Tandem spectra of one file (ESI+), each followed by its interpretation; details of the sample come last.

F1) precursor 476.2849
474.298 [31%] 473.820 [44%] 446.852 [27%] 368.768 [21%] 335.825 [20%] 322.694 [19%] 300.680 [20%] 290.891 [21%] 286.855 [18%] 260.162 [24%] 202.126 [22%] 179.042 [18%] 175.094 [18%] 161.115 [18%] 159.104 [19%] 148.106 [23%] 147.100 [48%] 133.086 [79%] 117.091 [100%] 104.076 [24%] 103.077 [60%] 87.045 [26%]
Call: By mass alone: 103.077 C5H11O2+, 87.045 C4H7O2+. Eluted at 322 s.

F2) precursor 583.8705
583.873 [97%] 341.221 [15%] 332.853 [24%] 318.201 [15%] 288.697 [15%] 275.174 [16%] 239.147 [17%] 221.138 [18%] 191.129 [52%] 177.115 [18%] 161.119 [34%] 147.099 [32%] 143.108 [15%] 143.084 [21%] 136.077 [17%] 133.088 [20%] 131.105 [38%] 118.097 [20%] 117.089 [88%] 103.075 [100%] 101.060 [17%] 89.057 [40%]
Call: By mass alone: 143.108 C8H15O2+, 118.097 C4H12N3O+. Eluted at 318 s.

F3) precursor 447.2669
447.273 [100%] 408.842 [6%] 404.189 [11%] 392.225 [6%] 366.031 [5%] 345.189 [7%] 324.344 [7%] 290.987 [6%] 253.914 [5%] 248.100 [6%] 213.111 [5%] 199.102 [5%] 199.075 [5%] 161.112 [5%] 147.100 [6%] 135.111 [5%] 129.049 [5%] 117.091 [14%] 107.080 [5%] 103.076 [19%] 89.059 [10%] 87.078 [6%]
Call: By mass alone: 107.080 C3H11N2O2+, 89.059 C4H9O2+. Possible markers: 89.059 (polyethylene glycol unit). Eluted at 308 s.

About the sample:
Species: Homo sapiens
Mass spectrometer: maXis
Extract: ethanol-water 1:1
Method: C18 reverse phase, ESI positive, maXis
Material: facial skin swab
Clinical group: healthy
Project: Shiseido skin samples
Tags: skin, beauty products
Repository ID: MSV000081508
